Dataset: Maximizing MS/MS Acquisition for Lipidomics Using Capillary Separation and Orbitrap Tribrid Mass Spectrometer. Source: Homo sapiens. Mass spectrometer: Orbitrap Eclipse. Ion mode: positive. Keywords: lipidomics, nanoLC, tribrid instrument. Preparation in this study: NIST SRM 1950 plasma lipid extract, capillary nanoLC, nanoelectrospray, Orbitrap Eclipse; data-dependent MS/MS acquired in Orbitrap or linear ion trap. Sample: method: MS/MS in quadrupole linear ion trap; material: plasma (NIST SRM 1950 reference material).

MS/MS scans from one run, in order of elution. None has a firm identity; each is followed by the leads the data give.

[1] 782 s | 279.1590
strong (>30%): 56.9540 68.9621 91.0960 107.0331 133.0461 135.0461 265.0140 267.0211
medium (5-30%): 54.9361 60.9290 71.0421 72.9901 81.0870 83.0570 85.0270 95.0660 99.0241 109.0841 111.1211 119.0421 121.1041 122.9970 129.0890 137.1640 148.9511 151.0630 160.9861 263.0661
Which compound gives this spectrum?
Tentative composition C16H23O4+. Much of the strong signal is not assigned to this ion.

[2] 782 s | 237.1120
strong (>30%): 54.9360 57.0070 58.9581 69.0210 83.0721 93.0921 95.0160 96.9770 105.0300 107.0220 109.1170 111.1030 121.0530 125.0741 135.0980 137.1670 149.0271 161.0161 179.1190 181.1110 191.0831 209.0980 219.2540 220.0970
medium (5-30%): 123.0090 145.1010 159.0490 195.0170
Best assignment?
Unknown.

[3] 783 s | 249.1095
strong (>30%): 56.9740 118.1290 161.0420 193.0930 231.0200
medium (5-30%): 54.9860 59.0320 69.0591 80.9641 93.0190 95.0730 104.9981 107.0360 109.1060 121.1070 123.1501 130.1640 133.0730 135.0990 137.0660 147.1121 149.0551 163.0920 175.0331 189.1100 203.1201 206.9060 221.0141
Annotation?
Tentative composition C12H18NaO4+. Another ion of the same compound would help confirm this. Much of the strong signal is not assigned to this ion.

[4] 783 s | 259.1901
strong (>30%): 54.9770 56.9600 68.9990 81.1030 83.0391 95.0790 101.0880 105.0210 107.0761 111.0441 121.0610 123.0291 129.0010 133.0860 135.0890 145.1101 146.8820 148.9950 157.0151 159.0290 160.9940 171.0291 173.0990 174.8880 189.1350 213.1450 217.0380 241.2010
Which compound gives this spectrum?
Unassigned.

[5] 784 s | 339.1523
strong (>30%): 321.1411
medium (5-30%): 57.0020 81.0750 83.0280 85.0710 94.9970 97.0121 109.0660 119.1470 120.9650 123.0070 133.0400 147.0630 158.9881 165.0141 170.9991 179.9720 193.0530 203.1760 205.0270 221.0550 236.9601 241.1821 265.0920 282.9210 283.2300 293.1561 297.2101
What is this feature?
Mass differences fit H2O to 321.1411.

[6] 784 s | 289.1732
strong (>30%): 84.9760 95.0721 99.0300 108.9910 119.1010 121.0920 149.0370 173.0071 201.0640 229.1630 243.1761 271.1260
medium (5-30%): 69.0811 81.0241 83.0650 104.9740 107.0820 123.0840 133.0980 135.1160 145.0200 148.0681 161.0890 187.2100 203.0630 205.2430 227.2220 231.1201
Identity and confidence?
No confident match or formula.

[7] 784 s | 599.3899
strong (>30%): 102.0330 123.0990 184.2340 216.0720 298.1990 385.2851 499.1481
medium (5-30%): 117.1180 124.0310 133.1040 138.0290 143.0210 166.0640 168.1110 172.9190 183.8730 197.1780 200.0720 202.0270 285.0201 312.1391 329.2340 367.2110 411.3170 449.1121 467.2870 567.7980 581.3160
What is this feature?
No confident match or formula.

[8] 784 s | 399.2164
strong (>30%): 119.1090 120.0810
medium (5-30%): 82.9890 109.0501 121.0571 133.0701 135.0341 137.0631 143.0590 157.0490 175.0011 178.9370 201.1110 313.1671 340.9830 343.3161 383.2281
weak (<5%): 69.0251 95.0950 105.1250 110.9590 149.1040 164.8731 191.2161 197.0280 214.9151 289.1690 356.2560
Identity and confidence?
Unknown.

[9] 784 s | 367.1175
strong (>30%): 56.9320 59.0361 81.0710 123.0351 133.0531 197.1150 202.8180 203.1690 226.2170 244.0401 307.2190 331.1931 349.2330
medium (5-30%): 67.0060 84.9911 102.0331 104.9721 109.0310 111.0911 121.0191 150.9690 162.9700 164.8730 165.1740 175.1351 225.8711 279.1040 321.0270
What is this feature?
Unassigned.

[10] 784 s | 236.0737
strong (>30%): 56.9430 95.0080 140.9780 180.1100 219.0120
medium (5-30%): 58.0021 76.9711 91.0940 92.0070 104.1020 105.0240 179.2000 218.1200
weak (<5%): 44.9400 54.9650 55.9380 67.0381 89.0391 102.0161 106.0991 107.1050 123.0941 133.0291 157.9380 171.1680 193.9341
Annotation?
Composition C12H14NO2S+; not identified further. This scan alone may not settle the call. Much of the strong signal is not assigned to this ion.

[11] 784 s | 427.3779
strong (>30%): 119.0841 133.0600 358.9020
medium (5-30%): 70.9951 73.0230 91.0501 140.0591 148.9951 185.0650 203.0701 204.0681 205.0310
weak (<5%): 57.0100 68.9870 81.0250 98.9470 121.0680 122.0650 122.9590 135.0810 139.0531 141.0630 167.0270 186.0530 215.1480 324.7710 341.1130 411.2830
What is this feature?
Composition C26H51O4+; not identified further. This scan alone may not settle the call.

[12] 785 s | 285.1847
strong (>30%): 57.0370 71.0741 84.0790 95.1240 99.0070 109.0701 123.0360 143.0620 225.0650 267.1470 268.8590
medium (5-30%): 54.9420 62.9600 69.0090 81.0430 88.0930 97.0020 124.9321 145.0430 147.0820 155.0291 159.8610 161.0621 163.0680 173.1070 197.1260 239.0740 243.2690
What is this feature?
Not annotated.

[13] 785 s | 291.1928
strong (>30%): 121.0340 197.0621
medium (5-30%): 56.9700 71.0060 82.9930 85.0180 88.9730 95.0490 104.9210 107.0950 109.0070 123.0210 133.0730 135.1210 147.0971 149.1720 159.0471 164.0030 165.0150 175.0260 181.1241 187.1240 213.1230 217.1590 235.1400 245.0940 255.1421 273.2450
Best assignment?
Tentative composition C16H28NaO3+. Another ion of the same compound would help confirm this. Much of the strong signal is not assigned to this ion.

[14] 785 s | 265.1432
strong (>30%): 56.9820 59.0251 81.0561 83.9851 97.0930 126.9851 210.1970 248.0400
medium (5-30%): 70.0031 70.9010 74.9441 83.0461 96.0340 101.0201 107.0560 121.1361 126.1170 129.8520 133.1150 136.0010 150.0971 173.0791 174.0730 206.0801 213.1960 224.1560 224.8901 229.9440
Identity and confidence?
Tentative composition C15H21O4+. This scan alone may not settle the call. Much of the strong signal is not assigned to this ion.

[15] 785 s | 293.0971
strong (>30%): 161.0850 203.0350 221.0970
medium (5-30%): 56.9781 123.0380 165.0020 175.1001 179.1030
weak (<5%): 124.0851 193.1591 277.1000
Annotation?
Composition C19H14FO2+; not identified further. This scan alone may not settle the call. Much of the strong signal is not assigned to this ion.

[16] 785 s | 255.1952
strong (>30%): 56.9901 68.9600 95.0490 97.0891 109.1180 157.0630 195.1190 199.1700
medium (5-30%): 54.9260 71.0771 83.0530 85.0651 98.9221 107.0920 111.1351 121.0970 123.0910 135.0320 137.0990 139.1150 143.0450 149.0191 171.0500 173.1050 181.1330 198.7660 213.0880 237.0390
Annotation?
Not annotated.

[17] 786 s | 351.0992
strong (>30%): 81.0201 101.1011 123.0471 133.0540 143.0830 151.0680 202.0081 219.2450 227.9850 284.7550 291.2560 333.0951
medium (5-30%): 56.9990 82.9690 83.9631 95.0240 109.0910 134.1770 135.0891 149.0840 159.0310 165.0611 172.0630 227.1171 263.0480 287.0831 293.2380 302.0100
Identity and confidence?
Mass differences fit CH2O2 + H2O to 287.0831.

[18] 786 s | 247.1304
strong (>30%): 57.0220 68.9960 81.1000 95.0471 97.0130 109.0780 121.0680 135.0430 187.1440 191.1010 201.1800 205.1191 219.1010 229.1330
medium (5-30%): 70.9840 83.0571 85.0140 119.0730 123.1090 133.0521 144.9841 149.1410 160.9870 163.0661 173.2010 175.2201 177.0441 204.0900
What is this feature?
Mass differences fit C2H2O to 205.1191.

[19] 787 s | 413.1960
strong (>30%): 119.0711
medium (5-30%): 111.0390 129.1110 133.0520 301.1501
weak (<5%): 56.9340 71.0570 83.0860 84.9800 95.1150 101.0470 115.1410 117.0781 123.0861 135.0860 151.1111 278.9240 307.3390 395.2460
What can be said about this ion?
Composition C24H29O6+; not identified further. This scan alone may not settle the call.
